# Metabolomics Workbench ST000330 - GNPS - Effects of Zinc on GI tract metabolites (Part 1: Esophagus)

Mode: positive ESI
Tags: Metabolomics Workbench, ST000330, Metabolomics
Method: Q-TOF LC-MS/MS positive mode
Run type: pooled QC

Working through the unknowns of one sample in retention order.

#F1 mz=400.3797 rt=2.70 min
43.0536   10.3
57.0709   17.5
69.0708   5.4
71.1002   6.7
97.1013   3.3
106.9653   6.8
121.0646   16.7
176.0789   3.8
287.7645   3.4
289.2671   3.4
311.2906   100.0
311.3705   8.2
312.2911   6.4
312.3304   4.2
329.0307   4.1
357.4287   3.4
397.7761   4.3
Not annotated.

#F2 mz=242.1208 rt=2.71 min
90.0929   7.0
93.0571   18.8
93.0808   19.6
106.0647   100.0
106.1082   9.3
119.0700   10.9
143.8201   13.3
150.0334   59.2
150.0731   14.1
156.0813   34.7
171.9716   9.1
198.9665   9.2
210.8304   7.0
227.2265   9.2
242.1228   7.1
No confident match or formula.

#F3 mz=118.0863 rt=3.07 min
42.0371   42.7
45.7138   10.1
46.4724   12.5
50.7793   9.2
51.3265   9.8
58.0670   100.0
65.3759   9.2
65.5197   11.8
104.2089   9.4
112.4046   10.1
The ion is C5H12NO2+. A better scan would help confirm this. Much of the strong signal is not assigned to this ion.

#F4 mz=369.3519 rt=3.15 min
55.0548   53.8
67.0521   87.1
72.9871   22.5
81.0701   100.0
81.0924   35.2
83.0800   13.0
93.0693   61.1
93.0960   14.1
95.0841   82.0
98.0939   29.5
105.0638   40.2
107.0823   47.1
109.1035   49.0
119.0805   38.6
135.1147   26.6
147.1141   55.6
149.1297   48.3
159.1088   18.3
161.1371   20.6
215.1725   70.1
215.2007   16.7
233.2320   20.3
Assigned ions: 95.0841 C7H11+, 93.0693 C7H9+, 81.0701 C6H9+, 55.0548 C4H7+. The ion is C27H45+. Much of the strong signal is not assigned to this ion.

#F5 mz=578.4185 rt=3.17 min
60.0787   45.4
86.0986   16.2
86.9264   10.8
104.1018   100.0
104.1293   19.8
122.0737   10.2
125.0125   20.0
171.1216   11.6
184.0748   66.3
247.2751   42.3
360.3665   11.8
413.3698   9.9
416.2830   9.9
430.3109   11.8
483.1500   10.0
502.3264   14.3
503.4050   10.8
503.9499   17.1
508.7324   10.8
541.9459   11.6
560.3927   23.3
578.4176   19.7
The ion is C30H61NO7P+. Much of the strong signal is not assigned to this ion.

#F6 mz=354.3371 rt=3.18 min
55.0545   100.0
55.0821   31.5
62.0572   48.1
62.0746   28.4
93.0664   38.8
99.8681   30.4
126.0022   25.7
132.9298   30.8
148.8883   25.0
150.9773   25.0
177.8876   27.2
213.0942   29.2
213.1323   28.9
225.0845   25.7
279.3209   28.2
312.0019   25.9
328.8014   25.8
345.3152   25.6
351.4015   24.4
Ion formula probably C22H44NO2+. Much of the strong signal is not assigned to this ion.

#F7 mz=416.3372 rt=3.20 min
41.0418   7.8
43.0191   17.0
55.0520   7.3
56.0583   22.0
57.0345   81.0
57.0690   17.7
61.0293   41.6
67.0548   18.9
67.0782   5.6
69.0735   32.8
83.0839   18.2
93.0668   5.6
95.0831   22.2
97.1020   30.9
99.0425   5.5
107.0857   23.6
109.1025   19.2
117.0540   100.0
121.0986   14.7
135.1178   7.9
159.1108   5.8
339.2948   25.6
Ion formula probably C23H46NO5+. This spectrum alone may not be enough to confirm it.

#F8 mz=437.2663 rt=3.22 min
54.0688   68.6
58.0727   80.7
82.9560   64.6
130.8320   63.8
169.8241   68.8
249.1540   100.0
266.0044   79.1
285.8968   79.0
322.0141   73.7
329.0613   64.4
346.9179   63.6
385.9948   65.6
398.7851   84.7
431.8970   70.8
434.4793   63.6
Ion formula probably C21H42O7P+. Much of the strong signal is not assigned to this ion.

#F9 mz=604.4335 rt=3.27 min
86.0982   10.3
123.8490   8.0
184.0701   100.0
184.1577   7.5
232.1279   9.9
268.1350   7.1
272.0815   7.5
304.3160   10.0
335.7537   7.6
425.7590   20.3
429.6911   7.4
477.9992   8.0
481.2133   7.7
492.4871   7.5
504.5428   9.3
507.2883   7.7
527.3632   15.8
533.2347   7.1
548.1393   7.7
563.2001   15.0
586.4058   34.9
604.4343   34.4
Ion formula probably C32H63NO7P+.

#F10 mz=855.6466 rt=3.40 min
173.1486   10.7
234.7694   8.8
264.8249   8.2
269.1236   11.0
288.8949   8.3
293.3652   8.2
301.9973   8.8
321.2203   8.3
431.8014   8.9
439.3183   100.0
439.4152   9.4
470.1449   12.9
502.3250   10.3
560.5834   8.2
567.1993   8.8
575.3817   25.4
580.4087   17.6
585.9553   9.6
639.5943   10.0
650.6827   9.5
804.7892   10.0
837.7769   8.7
Fragments: 439.3183 C29H43O3+, 321.2203 C23H29O+. Ion formula probably C54H88NaO6+. (p = 0.57)

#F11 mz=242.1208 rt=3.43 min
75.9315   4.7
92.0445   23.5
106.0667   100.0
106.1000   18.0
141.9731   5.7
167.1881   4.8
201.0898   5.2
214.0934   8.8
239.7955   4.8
Ion formula probably C12H20NO2S+. A better scan would help confirm this. Much of the strong signal is not assigned to this ion.

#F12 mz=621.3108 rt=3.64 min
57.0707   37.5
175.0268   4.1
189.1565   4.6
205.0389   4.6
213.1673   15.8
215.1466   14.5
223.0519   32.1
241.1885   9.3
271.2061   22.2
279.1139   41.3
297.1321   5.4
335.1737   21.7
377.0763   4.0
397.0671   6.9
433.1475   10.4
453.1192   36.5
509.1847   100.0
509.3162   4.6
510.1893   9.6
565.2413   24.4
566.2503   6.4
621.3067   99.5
Fragments: 509.3162 C32H46O3P+, 453.1192 C21H27O7P2+, 335.1737 C12H33O6P2+, 175.0268 C3H13O4P2+. Likely formula C33H50O7P2 ([M+H]+, ion C33H51O7P2+).

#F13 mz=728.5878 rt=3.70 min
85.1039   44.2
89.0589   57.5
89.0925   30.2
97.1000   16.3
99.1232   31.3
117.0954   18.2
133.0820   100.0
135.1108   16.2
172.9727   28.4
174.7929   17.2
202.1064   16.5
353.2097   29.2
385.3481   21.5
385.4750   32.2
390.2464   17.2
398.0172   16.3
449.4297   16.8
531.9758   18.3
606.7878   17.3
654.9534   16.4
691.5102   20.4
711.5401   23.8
Main product ions: 390.2464 C19H36NO7+, 202.1064 C9H16NO4+, 97.1000 C7H13+. Likely formula C38H78O11 ([M+NH4]+, ion C38H82NO11+). Much of the strong signal is not assigned to this ion.

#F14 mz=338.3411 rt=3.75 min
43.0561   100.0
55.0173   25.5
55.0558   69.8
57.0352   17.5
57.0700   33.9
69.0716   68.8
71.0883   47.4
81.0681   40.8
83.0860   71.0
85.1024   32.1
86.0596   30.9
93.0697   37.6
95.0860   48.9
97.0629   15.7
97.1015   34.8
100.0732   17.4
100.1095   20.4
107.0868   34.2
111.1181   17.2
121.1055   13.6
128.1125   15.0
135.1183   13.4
No annotation.

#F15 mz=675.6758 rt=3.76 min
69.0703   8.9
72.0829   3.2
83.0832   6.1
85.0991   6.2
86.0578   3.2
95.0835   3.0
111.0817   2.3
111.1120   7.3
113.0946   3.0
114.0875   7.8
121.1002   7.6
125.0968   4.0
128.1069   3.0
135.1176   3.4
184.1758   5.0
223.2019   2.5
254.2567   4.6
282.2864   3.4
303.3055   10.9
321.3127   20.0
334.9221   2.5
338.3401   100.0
The ion at 338.3401 would be the monomer if this is a proton-bound dimer. Ranked ion formulas (unconfirmed): C44H87N2O2+ (score 0.22, explains 32%).
